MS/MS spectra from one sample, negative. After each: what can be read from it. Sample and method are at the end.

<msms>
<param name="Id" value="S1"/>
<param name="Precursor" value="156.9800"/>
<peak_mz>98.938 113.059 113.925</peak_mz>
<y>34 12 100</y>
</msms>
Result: Reads as inorganic or metal-containing ion. Estimated probability 0.80. RT = 1419 s CE 21.5.

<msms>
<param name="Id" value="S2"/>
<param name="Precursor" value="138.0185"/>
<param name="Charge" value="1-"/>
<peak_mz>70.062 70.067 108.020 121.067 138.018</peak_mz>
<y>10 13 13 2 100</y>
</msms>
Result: Reads as inorganic or metal-containing ion. A better scan would help confirm this. Estimated probability 0.78. RT = 1418 s CE 21.5.

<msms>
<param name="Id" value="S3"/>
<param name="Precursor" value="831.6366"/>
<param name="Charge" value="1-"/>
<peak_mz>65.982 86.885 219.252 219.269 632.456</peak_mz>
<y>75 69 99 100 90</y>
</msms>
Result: Ion formula probably C50H87O9-. A better scan would help confirm this. Much of the strong signal is not assigned to this ion. RT = 1418 s CE 21.5.

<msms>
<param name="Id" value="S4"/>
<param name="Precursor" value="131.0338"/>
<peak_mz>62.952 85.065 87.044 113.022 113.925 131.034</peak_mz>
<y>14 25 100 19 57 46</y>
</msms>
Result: Neutral losses: CO2 to 87.044. The spectrum may be mixed. RT = 1419 s CE 21.5.

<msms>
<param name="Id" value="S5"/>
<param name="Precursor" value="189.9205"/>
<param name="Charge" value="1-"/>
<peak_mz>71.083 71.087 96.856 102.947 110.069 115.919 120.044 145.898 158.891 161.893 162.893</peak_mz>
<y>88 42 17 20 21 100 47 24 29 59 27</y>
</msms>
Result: Reads as inorganic or metal-containing ion. Estimated probability 0.65. RT = 1423 s CE 21.5.

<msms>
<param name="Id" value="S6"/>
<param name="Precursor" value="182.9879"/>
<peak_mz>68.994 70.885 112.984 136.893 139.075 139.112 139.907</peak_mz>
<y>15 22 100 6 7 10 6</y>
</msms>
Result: Reads as inorganic or metal-containing ion. Estimated probability 0.80. RT = 1417 s CE 21.5.

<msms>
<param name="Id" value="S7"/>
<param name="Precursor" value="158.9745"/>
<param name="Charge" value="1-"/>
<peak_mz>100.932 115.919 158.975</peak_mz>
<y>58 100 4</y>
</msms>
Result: Reads as inorganic or metal-containing ion. Estimated probability 0.80. RT = 1423 s CE 21.5.

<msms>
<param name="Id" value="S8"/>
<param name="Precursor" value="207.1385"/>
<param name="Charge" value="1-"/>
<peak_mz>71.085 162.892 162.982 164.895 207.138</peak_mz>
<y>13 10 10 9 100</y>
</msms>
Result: Reads as inorganic or metal-containing ion. A better scan would help confirm this. Estimated probability 0.78. The spectrum may be mixed. RT = 1421 s CE 21.5.

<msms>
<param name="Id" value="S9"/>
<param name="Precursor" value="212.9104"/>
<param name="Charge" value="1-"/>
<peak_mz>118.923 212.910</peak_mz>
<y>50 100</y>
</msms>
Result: Reads as inorganic or metal-containing ion. Estimated probability 0.80. RT = 1418 s CE 21.5.

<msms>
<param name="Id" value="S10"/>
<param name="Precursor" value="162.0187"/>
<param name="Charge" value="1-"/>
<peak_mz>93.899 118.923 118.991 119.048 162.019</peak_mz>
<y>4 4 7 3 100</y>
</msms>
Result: Reads as inorganic or metal-containing ion. A better scan would help confirm this. Estimated probability 0.78. RT = 1417 s CE 21.5.

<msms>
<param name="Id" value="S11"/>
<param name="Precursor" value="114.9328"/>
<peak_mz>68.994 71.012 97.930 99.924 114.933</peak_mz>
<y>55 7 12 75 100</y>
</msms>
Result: Reads as inorganic or metal-containing ion. A better scan would help confirm this. Estimated probability 0.78. The spectrum may be mixed. RT = 1421 s CE 21.5.

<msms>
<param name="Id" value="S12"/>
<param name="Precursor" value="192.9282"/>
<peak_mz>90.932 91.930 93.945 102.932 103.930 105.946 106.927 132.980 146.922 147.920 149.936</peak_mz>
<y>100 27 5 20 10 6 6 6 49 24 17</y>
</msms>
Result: Reads as inorganic or metal-containing ion. Estimated probability 0.80. RT = 1418 s CE 21.5.

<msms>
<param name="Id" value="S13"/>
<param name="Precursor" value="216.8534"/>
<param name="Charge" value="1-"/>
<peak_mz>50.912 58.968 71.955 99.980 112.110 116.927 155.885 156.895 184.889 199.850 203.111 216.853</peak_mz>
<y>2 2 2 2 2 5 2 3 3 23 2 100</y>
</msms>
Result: Reads as inorganic or metal-containing ion. Estimated probability 0.80. RT = 1424 s CE 21.5.

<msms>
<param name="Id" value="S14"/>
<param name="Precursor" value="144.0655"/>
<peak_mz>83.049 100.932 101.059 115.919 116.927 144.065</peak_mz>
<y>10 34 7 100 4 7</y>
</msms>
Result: Reads as inorganic or metal-containing ion. Estimated probability 0.80. RT = 1417 s CE 21.5.

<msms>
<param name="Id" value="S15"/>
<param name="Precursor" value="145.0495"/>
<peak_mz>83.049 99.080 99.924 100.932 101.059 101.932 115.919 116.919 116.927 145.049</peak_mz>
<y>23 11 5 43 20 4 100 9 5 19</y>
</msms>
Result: Reads as inorganic or metal-containing ion. Estimated probability 0.80. The spectrum may be mixed. RT = 1418 s CE 21.5.

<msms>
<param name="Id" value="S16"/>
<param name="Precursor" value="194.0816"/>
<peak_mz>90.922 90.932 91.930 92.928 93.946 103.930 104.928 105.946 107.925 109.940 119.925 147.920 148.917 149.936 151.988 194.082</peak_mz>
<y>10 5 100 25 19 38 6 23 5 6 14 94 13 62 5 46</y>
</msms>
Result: Reads as inorganic or metal-containing ion. Estimated probability 0.80. The spectrum may be mixed. RT = 1422 s CE 21.5.

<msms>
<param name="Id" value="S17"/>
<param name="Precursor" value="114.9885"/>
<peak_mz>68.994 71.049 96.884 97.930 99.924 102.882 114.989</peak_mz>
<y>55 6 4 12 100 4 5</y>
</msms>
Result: Reads as inorganic or metal-containing ion. A better scan would help confirm this. Estimated probability 0.78. The spectrum may be mixed. RT = 1423 s CE 21.5.

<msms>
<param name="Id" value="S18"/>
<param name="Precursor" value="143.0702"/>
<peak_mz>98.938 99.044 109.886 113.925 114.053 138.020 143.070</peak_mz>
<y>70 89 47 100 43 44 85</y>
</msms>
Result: Reads as inorganic or metal-containing ion. A better scan would help confirm this. Estimated probability 0.78. The spectrum may be mixed. RT = 1417 s CE 21.5.

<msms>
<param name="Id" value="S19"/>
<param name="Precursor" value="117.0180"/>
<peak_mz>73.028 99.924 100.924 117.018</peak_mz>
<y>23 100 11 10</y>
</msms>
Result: Reads as inorganic or metal-containing ion. Estimated probability 0.80. The spectrum may be mixed. RT = 1421 s CE 21.5.

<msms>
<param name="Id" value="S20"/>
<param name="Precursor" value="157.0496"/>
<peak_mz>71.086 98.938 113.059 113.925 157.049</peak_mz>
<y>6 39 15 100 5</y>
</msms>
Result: Reads as inorganic or metal-containing ion. Estimated probability 0.80. The spectrum may be mixed. RT = 1419 s CE 21.5.

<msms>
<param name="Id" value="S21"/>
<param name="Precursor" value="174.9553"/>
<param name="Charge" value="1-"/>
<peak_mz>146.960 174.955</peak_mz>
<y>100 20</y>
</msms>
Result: Reads as inorganic or metal-containing ion. Estimated probability 0.80. RT = 1421 s CE 21.5.

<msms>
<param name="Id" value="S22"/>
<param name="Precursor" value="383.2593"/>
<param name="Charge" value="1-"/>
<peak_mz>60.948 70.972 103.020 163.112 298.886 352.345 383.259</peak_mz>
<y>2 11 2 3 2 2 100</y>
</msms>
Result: Ion formula probably C25H35O3-. A better scan would help confirm this. RT = 1419 s CE 21.5.

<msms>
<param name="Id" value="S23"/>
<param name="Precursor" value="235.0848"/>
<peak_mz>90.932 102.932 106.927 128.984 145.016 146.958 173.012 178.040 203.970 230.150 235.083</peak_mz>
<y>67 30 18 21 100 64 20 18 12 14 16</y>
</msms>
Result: Reads as inorganic or metal-containing ion. A better scan would help confirm this. Estimated probability 0.78. RT = 1418 s CE 21.5.

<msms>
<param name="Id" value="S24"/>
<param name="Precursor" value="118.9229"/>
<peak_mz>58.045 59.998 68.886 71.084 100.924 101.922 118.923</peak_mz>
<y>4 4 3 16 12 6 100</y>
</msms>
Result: Reads as inorganic or metal-containing ion. A better scan would help confirm this. Estimated probability 0.78. The spectrum may be mixed. RT = 1422 s CE 21.5.

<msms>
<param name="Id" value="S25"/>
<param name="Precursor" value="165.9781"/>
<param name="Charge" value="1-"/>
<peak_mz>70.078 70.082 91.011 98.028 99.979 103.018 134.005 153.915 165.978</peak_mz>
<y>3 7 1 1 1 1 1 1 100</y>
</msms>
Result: Reads as inorganic or metal-containing ion. A better scan would help confirm this. Estimated probability 0.78. RT = 1420 s CE 21.5.

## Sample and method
Species: Solanum lycopersicum
MS platform: Thermo Q Exactive Plus Orbitrap
Run details: method: C30 reversed phase, negative mode; extract: isopropanol/chloroform/methanol lipid extraction; strain: Moneymaker; treatment: hypoxia (48 h waterlogging); material: roots; chromatography: Reversed phase; Thermo Accucore C30 (150 x 2.1mm,2.6um)
Dataset: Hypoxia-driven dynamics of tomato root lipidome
